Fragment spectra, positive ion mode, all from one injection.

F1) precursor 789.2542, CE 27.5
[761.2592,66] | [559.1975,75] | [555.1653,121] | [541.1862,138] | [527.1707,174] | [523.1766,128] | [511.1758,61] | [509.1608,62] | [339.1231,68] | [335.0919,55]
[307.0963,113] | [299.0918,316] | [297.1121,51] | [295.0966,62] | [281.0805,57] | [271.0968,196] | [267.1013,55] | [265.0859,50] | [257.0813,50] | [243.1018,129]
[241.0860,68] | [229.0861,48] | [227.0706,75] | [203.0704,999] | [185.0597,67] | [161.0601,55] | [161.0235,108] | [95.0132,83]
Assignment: Best ion formula, uncertain: C45H41O13+.
Assigned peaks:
- 95.0132 = C5H3O2+
- 161.0235 = C9H5O3+
- 161.0601 = C10H9O2+
- 185.0597 = C12H9O2+
- 203.0704 = C12H11O3+
- 227.0706 = C14H11O3+
- 229.0861 = C14H13O3+
- 241.0860 = C15H13O3+
- 243.1018 = C15H15O3+
- 257.0813 = C15H13O4+
- 265.0859 = C17H13O3+
- 267.1013 = C17H15O3+
- 271.0968 = C16H15O4+
- 281.0805 = C17H13O4+
- 295.0966 = C18H15O4+
- 297.1121 = C18H17O4+
- 299.0918 = C17H15O5+
- 307.0963 = C19H15O4+
- 335.0919 = C20H15O5+
- 339.1231 = C20H19O5+
- 509.1608 = C31H25O7+
- 511.1758 = C31H27O7+
- 523.1766 = C32H27O7+
- 527.1707 = C31H27O8+
- 541.1862 = C32H29O8+
- 555.1653 = C32H27O9+
- 559.1975 = C32H31O9+
- 761.2592 = C44H41O12+ (CO lost)

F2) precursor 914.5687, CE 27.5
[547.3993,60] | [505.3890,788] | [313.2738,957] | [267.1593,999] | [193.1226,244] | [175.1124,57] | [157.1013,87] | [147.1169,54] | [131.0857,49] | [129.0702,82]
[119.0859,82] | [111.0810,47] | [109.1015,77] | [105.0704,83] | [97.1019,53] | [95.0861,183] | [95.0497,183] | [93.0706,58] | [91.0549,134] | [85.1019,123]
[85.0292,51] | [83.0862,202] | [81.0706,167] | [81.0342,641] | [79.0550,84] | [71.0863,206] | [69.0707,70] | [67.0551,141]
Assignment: Low-mass fragments fit 157.1013 C12H13+, 147.1169 C11H15+, 129.0702 C10H9+, 119.0859 C9H11+, 109.1015 C8H13+, 105.0704 C8H9+, 95.0861 C7H11+, 95.0497 C6H7O+.

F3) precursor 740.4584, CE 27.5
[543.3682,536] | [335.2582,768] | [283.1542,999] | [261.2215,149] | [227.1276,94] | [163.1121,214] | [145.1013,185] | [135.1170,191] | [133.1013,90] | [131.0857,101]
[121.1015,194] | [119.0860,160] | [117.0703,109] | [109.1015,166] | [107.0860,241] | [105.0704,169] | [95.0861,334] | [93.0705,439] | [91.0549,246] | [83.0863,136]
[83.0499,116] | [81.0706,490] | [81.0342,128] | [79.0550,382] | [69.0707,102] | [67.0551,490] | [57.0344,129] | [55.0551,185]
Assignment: Best ion formula, uncertain: C39H66NO12+.
Assigned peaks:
- 55.0551 = C4H7+
- 57.0344 = C3H5O+
- 67.0551 = C5H7+
- 69.0707 = C5H9+
- 79.0550 = C6H7+
- 81.0342 = C5H5O+
- 81.0706 = C6H9+
- 83.0499 = C5H7O+
- 83.0863 = C6H11+
- 91.0549 = C7H7+
- 93.0705 = C7H9+
- 95.0861 = C7H11+
- 105.0704 = C8H9+
- 107.0860 = C8H11+
- 109.1015 = C8H13+
- 117.0703 = C9H9+
- 119.0860 = C9H11+
- 121.1015 = C9H13+
- 131.0857 = C10H11+
- 133.1013 = C10H13+
- 135.1170 = C10H15+
- 145.1013 = C11H13+
- 163.1121 = C11H15O+
- 227.1276 = C12H19O4+
- 261.2215 = C18H29O+
- 283.1542 = C15H23O5+
- 335.2582 = C21H35O3+
- 543.3682 = C33H51O6+

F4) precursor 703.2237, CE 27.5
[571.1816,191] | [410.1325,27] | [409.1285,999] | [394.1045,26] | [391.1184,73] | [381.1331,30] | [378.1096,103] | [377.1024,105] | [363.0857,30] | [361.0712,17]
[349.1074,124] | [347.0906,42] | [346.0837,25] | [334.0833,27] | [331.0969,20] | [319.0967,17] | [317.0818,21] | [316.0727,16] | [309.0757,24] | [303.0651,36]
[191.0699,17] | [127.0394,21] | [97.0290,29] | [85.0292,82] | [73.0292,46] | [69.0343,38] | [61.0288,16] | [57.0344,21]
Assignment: [M+H]+ of C34H38O16; a weak lead is C=C(COC1OC(COC2OCC(O)C(O)C2O)C(O)C(O)C1O)C1Cc2c(ccc3c(=O)c4c(oc23)COc2cc(OC)c(OC)cc2-4)O1 or something close to it. Class: Isoflavonoids.
Assigned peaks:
- 73.0292 = C3H5O2+
- 85.0292 = C4H5O2+
- 349.1074 = C21H17O5+
- 377.1024 = C22H17O6+
- 378.1096 = C22H18O6+•
- 391.1184 = C23H19O6+
- 409.1285 = C23H21O7+
- 571.1816 = C29H31O12+
Chance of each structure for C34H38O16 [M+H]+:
- C=C(COC1OC(COC2OCC(O)C(O)C2O)C(O)C(O)C1O)C1Cc2c(ccc3c(=O)c4c(oc23)COc2cc(OC)c(OC)cc2-4)O1 (17%)
- other (83%)

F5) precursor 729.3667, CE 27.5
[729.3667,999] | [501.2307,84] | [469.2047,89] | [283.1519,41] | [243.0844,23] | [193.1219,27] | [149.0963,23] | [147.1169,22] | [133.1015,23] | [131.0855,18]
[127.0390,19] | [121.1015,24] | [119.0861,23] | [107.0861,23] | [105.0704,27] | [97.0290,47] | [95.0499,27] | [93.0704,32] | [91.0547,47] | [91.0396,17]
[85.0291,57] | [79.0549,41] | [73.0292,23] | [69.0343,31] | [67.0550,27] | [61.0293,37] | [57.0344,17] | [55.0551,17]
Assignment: Low-mass fragments fit 149.0963 C10H13O+, 147.1169 C11H15+, 133.1015 C10H13+, 131.0855 C10H11+, 127.0390 C6H7O3+, 121.1015 C9H13+, 119.0861 C9H11+, 107.0861 C8H11+, 105.0704 C8H9+, 97.0290 C5H5O2+, 93.0704 C7H9+, 91.0547 C7H7+, 91.0396 C3H7O3+.

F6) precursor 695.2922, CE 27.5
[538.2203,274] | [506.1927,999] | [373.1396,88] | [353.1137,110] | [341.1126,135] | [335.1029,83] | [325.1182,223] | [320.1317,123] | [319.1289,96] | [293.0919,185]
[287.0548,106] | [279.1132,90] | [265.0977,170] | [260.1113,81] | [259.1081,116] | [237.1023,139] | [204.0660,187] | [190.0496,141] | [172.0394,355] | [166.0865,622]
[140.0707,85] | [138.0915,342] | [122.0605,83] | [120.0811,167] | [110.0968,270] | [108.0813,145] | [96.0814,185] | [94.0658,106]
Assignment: Ion C35H43N4O11+, likely [M+H]+ of C35H42N4O11; structure open. Class: Tetrapyrroles and derivatives.
Assigned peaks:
- 94.0658 = C6H8N+
- 96.0814 = C6H10N+
- 108.0813 = C7H10N+
- 110.0968 = C7H12N+
- 120.0811 = C8H10N+
- 122.0605 = C7H8NO+
- 138.0915 = C8H12NO+
- 140.0707 = C7H10NO2+
- 166.0865 = C9H12NO2+
- 172.0394 = C10H6NO2+
- 190.0496 = C10H8NO3+
- 204.0660 = C11H10NO3+
- 237.1023 = C15H13N2O+
- 259.1081 = C14H15N2O3+
- 265.0977 = C16H13N2O2+
- 279.1132 = C17H15N2O2+
- 287.0548 = C15H11O6+
- 293.0919 = C17H13N2O3+
- 319.1289 = C16H19N2O5+
- 320.1317 = C23H16N2+•
- 325.1182 = C18H17N2O4+
- 335.1029 = C19H15N2O4+
- 353.1137 = C19H17N2O5+
- 373.1396 = C19H21N2O6+
- 506.1927 = C27H28N3O7+

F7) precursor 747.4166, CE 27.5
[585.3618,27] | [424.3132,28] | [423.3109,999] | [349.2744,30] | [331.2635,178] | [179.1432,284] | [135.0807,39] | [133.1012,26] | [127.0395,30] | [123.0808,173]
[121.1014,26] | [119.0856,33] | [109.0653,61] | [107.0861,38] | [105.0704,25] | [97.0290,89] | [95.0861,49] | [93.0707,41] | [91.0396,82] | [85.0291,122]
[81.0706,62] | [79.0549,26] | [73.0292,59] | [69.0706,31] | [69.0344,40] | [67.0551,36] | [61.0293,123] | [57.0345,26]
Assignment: Best ion formula, uncertain: C37H63O15+.
Assigned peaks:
- 61.0293 = C2H5O2+
- 69.0344 = C4H5O+
- 73.0292 = C3H5O2+
- 81.0706 = C6H9+
- 85.0291 = C4H5O2+
- 91.0396 = C3H7O3+
- 93.0707 = C7H9+
- 95.0861 = C7H11+
- 97.0290 = C5H5O2+
- 109.0653 = C7H9O+
- 123.0808 = C8H11O+
- 179.1432 = C12H19O+
- 331.2635 = C22H35O2+
- 423.3109 = C25H43O5+

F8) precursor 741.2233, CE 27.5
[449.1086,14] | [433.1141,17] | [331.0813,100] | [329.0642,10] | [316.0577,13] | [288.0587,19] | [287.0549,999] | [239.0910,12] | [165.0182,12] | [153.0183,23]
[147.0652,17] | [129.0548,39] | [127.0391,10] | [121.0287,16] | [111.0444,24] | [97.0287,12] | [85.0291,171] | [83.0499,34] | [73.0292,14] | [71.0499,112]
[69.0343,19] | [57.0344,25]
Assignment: [M+H]+ of C33H40O19; a weak lead is CC1OC(Oc2c(-c3ccc(O)cc3)oc3cc(OC4OC(CO)C(O)C(O)C4OC4OC(C)C(O)C(O)C4O)cc(O)c3c2=O)C(O)C(O)C1O or something close to it. Class: Flavonoids.
Assigned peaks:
- 71.0499 = C4H7O+
- 85.0291 = C4H5O2+
- 287.0549 = C15H11O6+
- 331.0813 = C17H15O7+
Chance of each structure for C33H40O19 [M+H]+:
- Kaempferol-3-Glucoside-2''-Rhamnoside-7-Rhamnoside, CC1OC(Oc2cc(O)c3c(=O)c(OC4OC(CO)C(O)C(O)C4OC4OC(C)C(O)C(O)C4O)c(-c4ccc(O)cc4)oc3c2)C(O)C(O)C1O (16%)
- CC1OC(Oc2cc(O)c3c(=O)c(OC4OC(C)C(O)C(O)C4OC4OC(CO)C(O)C(O)C4O)c(-c4ccc(O)cc4)oc3c2)C(O)C(O)C1O (10%)
- CC1OC(Oc2c(-c3ccc(O)cc3)oc3cc(OC4OC(CO)C(O)C(O)C4OC4OC(C)C(O)C(O)C4O)cc(O)c3c2=O)C(O)C(O)C1O (9%)
- CC1OC(Oc2cc(O)c3c(=O)c(OC4OC(C)C(OC5OC(CO)C(O)C(O)C5O)C(O)C4O)c(-c4ccc(O)cc4)oc3c2)C(O)C(O)C1O (8%)
- other (57%)

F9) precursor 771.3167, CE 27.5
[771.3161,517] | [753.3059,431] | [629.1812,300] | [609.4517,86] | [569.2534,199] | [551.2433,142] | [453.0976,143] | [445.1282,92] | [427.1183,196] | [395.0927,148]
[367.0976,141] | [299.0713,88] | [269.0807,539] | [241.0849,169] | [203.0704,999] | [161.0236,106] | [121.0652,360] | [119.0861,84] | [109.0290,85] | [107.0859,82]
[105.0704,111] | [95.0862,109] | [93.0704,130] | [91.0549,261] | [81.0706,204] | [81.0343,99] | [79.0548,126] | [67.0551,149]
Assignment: Precursor loses H2O to 753.3059. Low-mass fragments fit 121.0652 C8H9O+, 119.0861 C9H11+, 109.0290 C6H5O2+, 107.0859 C8H11+, 105.0704 C8H9+, 93.0704 C7H9+.

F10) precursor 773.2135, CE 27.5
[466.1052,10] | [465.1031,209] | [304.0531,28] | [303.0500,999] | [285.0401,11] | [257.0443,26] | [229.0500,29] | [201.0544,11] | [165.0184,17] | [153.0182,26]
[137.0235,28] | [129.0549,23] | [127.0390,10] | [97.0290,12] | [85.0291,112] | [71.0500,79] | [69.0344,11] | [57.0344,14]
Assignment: Ion C33H41O21+, likely [M+H]+ of C33H40O21; structure open. Class: Flavonoids.
Assigned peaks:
- 71.0500 = C4H7O+
- 85.0291 = C4H5O2+
- 303.0500 = C15H11O7+
- 465.1031 = C21H21O12+
Chance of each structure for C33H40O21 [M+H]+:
- CC1OC(OC2C(Oc3c(-c4ccc(O)c(O)c4)oc4cc(OC5OC(CO)C(O)C(O)C5O)cc(O)c4c3=O)OC(CO)C(O)C2O)C(O)C(O)C1O (8%)
- CC1OC(OCC2OC(Oc3c(-c4ccc(O)cc4)oc4cc(O)c(OC5OC(CO)C(O)C(O)C5O)c(O)c4c3=O)C(O)C(O)C2O)C(O)C(O)C1O (4%)
- CC1OC(OCC2OC(Oc3cc(O)c4c(=O)c(OC5OC(CO)C(O)C(O)C5O)c(-c5ccc(O)c(O)c5)oc4c3)C(O)C(O)C2O)C(O)C(O)C1O (3%)
- other (85%)

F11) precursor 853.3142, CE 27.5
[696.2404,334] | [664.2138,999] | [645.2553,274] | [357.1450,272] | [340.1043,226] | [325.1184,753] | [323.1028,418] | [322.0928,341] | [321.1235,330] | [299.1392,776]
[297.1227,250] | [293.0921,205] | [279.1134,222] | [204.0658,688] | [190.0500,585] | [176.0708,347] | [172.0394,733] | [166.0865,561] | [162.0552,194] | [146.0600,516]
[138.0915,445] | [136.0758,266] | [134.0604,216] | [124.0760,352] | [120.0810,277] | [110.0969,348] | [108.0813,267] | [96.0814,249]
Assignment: Low-mass fragments fit 166.0865 C9H12NO2+, 146.0600 C9H8NO+, 138.0915 C8H12NO+, 136.0758 C8H10NO+, 124.0760 C7H10NO+, 120.0810 C8H10N+, 110.0969 C7H12N+, 108.0813 C7H10N+.

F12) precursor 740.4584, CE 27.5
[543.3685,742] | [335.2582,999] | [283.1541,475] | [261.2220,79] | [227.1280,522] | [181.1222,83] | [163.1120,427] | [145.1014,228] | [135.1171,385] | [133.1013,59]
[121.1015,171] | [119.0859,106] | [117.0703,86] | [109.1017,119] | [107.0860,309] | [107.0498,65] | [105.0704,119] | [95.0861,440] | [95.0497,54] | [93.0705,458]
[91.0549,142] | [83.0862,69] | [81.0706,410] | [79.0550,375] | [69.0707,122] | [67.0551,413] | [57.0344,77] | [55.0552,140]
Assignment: Best ion formula, uncertain: C39H66NO12+.
Assigned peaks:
- 55.0552 = C4H7+
- 57.0344 = C3H5O+
- 67.0551 = C5H7+
- 69.0707 = C5H9+
- 79.0550 = C6H7+
- 81.0706 = C6H9+
- 83.0862 = C6H11+
- 91.0549 = C7H7+
- 93.0705 = C7H9+
- 95.0497 = C6H7O+
- 95.0861 = C7H11+
- 105.0704 = C8H9+
- 107.0498 = C7H7O+
- 107.0860 = C8H11+
- 109.1017 = C8H13+
- 117.0703 = C9H9+
- 119.0859 = C9H11+
- 121.1015 = C9H13+
- 133.1013 = C10H13+
- 135.1171 = C10H15+
- 145.1014 = C11H13+
- 163.1120 = C11H15O+
- 181.1222 = C11H17O2+
- 227.1280 = C12H19O4+
- 261.2220 = C18H29O+
- 283.1541 = C15H23O5+
- 335.2582 = C21H35O3+
- 543.3685 = C33H51O6+

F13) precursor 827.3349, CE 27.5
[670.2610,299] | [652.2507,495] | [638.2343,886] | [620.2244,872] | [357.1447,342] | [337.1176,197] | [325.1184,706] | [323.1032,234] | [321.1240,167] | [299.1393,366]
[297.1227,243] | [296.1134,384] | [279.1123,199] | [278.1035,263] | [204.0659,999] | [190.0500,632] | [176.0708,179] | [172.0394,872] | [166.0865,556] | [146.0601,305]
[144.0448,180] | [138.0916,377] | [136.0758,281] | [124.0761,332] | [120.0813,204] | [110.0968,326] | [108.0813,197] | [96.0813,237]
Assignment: Low-mass fragments fit 166.0865 C9H12NO2+, 138.0916 C8H12NO+, 136.0758 C8H10NO+, 124.0761 C7H10NO+, 120.0813 C8H10N+, 110.0968 C7H12N+, 108.0813 C7H10N+, 96.0813 C6H10N+.

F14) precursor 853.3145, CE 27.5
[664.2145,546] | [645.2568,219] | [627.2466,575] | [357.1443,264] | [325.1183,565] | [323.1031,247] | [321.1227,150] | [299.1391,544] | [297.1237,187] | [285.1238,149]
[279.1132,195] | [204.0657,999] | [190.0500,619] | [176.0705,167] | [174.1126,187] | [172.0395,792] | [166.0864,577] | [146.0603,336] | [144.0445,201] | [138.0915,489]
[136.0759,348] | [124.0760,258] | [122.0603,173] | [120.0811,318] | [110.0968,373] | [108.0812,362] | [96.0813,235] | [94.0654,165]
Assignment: Low-mass fragments fit 174.1126 C8H16NO3+, 166.0864 C9H12NO2+, 138.0915 C8H12NO+, 136.0759 C8H10NO+, 124.0760 C7H10NO+, 122.0603 C7H8NO+, 120.0811 C8H10N+, 110.0968 C7H12N+, 108.0812 C7H10N+, 96.0813 C6H10N+, 94.0654 C6H8N+.

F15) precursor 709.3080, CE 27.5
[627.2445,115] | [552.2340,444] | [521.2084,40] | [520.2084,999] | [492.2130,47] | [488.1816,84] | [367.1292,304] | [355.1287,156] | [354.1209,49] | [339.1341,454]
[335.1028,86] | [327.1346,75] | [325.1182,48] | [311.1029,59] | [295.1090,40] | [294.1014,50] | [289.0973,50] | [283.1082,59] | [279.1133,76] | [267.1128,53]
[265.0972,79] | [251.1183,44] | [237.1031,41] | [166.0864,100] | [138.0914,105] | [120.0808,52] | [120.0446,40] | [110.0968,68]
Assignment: Low-mass fragments fit 166.0864 C9H12NO2+, 138.0914 C8H12NO+, 120.0808 C8H10N+, 110.0968 C7H12N+. Tentative formulas, best first: C36H45N4O11+ (score 0.13, explains 97%).

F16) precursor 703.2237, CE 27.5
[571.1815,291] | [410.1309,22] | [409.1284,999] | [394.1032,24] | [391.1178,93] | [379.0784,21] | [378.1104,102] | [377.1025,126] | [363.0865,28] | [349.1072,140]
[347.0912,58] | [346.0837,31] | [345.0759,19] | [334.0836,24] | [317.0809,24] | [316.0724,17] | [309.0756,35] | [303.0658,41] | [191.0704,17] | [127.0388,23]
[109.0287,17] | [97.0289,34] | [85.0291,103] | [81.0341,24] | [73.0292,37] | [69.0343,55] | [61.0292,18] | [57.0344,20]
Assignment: [M+H]+ of C34H38O16; a weak lead is C=C(COC1OC(COC2OCC(O)C(O)C2O)C(O)C(O)C1O)C1Cc2c(ccc3c(=O)c4c(oc23)COc2cc(OC)c(OC)cc2-4)O1 or something close to it. Class: Isoflavonoids.
Assigned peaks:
- 69.0343 = C4H5O+
- 85.0291 = C4H5O2+
- 303.0658 = C19H11O4+
- 347.0912 = C21H15O5+
- 349.1072 = C21H17O5+
- 377.1025 = C22H17O6+
- 378.1104 = C22H18O6+•
- 391.1178 = C23H19O6+
- 409.1284 = C23H21O7+
- 571.1815 = C29H31O12+
Chance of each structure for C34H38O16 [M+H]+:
- C=C(COC1OC(COC2OCC(O)C(O)C2O)C(O)C(O)C1O)C1Cc2c(ccc3c(=O)c4c(oc23)COc2cc(OC)c(OC)cc2-4)O1 (17%)
- other (83%)

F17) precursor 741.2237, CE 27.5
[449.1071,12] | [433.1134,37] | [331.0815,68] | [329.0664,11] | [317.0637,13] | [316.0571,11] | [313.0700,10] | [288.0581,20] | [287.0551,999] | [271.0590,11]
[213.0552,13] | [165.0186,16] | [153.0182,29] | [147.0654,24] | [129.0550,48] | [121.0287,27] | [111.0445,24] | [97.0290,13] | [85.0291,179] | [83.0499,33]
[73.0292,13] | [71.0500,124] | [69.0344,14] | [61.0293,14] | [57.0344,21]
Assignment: [M+H]+ of C33H40O19; a weak lead is CC1OC(Oc2c(-c3ccc(O)cc3)oc3cc(OC4OC(CO)C(O)C(O)C4OC4OC(C)C(O)C(O)C4O)cc(O)c3c2=O)C(O)C(O)C1O or something close to it. Class: Flavonoids.
Assigned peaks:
- 71.0500 = C4H7O+
- 85.0291 = C4H5O2+
- 129.0550 = C6H9O3+
- 287.0551 = C15H11O6+
- 331.0815 = C17H15O7+
Chance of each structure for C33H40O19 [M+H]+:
- Kaempferol-3-Glucoside-2''-Rhamnoside-7-Rhamnoside, CC1OC(Oc2cc(O)c3c(=O)c(OC4OC(CO)C(O)C(O)C4OC4OC(C)C(O)C(O)C4O)c(-c4ccc(O)cc4)oc3c2)C(O)C(O)C1O (16%)
- CC1OC(Oc2cc(O)c3c(=O)c(OC4OC(C)C(O)C(O)C4OC4OC(CO)C(O)C(O)C4O)c(-c4ccc(O)cc4)oc3c2)C(O)C(O)C1O (10%)
- CC1OC(Oc2c(-c3ccc(O)cc3)oc3cc(OC4OC(CO)C(O)C(O)C4OC4OC(C)C(O)C(O)C4O)cc(O)c3c2=O)C(O)C(O)C1O (9%)
- CC1OC(Oc2cc(O)c3c(=O)c(OC4OC(C)C(OC5OC(CO)C(O)C(O)C5O)C(O)C4O)c(-c4ccc(O)cc4)oc3c2)C(O)C(O)C1O (8%)
- other (57%)

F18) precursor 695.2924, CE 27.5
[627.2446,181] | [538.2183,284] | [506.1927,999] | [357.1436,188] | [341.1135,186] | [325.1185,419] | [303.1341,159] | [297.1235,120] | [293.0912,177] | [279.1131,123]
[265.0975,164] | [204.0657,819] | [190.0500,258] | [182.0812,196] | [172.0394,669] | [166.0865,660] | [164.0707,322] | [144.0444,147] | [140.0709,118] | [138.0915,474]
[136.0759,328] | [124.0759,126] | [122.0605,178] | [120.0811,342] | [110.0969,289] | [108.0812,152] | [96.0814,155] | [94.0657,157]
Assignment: Ion C35H43N4O11+, likely [M+H]+ of C35H42N4O11; structure open.
Assigned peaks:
- 94.0657 = C6H8N+
- 96.0814 = C6H10N+
- 108.0812 = C7H10N+
- 110.0969 = C7H12N+
- 120.0811 = C8H10N+
- 122.0605 = C7H8NO+
- 124.0759 = C7H10NO+
- 136.0759 = C8H10NO+
- 138.0915 = C8H12NO+
- 140.0709 = C7H10NO2+
- 144.0444 = C9H6NO+
- 164.0707 = C9H10NO2+
- 166.0865 = C9H12NO2+
- 172.0394 = C10H6NO2+
- 182.0812 = C9H12NO3+
- 190.0500 = C10H8NO3+
- 204.0657 = C11H10NO3+
- 265.0975 = C16H13N2O2+
- 279.1131 = C17H15N2O2+
- 297.1235 = C17H17N2O3+
- 303.1341 = C16H19N2O4+
- 325.1185 = C18H17N2O4+
- 341.1135 = C18H17N2O5+
- 506.1927 = C27H28N3O7+
- 538.2183 = C28H32N3O8+
- 627.2446 = C34H35N4O8+ (CH8O3 lost)

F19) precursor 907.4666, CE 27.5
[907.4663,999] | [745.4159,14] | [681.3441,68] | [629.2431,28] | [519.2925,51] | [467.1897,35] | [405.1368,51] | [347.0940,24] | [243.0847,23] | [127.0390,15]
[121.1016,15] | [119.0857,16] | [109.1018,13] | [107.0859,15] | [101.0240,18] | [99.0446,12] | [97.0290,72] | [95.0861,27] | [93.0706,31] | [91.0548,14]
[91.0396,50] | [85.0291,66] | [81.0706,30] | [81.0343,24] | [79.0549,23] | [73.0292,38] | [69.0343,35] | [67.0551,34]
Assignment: Ion C45H72NaO17+, likely [M+Na]+ of C45H72O17; structure open.
Assigned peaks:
- 67.0551 = C5H7+
- 69.0343 = C4H5O+
- 73.0292 = C3H5O2+
- 79.0549 = C6H7+
- 81.0343 = C5H5O+
- 81.0706 = C6H9+
- 85.0291 = C4H5O2+
- 91.0396 = C3H7O3+
- 91.0548 = C7H7+
- 93.0706 = C7H9+
- 95.0861 = C7H11+
- 97.0290 = C5H5O2+
- 99.0446 = C5H7O2+
- 101.0240 = C4H5O3+
- 107.0859 = C8H11+
- 109.1018 = C8H13+
- 119.0857 = C9H11+
- 121.1016 = C9H13+
- 127.0390 = C6H7O3+
- 243.0847 = C9H16NaO6+
- 405.1368 = C15H26NaO11+
- 467.1897 = C21H32NaO10+
- 519.2925 = C27H44NaO8+
- 907.4663 = C45H72NaO17+ (precursor)

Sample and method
Species named by the depositors: Amorpha fruticosa
MS platform: Q Exactive
Study: Reference metabolome of Amorpha fruticosa, several tissues, redundant spectra removed
